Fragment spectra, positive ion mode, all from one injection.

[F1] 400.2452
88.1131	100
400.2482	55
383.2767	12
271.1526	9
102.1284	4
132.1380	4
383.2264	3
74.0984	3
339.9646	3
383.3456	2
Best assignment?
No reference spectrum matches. Ranked ion formulas (unconfirmed): C17H39NO7P+ (score 0.24, explains 60%). Low-mass fragments fit 88.1131 C5H14N+. RT = 787 s

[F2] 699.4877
699.4904	100	precursor
601.5146	21	C37H70NaO4+ (H3PO4 lost)
579.5327	16	C35H72NaO4+
429.2364	1
447.2468	1
Identity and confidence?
Ion C37H73NaO8P+, likely [M+Na]+ of C37H73O8P; structure open. Likely class: Glycerophospholipids. RT = 858 s

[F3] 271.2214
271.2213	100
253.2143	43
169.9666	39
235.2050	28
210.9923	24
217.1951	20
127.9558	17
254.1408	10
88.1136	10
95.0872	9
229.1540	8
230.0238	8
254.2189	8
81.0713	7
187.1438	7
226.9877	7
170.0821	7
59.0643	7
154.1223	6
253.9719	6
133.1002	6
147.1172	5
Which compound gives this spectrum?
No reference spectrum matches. No confident formula. RT = 750 s

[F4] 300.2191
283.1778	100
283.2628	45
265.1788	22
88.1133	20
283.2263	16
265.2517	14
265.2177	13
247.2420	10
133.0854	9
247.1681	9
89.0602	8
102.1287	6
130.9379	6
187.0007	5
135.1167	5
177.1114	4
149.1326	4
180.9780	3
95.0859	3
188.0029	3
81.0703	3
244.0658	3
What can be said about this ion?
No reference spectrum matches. No confident formula. Low-mass fragments fit 102.1287 C6H16N+, 89.0602 C4H9O2+. RT = 756 s

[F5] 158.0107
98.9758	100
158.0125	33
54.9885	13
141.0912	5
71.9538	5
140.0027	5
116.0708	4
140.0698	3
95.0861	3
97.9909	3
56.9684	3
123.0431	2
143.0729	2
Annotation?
Likely inorganic or metal-containing ion. RT = 721 s

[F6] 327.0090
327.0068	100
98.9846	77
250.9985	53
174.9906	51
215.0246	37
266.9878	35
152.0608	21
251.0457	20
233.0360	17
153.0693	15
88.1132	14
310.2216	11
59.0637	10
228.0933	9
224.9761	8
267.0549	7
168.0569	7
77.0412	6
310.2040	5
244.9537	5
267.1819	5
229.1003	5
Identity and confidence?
Ion C9H19Cl3O4P+, likely [M+H]+ of C9H18Cl3O4P; structure open. RT = 718 s

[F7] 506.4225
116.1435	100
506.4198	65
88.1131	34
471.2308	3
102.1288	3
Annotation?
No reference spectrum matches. Ranked ion formulas (unconfirmed): C31H56NO4+ (score 0.22, explains 85%). Low-mass fragments fit 116.1435 C7H18N+, 88.1131 C5H14N+. RT = 829 s

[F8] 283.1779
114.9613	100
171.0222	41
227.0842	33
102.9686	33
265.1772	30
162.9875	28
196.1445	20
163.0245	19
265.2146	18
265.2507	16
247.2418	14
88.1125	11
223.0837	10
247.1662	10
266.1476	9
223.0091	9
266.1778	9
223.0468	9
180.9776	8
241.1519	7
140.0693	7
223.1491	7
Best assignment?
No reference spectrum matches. No confident formula. Low-mass fragments fit 88.1125 C5H14N+. RT = 738 s

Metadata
Sample metadata: run type: standard; material: standard lipid mix
Title: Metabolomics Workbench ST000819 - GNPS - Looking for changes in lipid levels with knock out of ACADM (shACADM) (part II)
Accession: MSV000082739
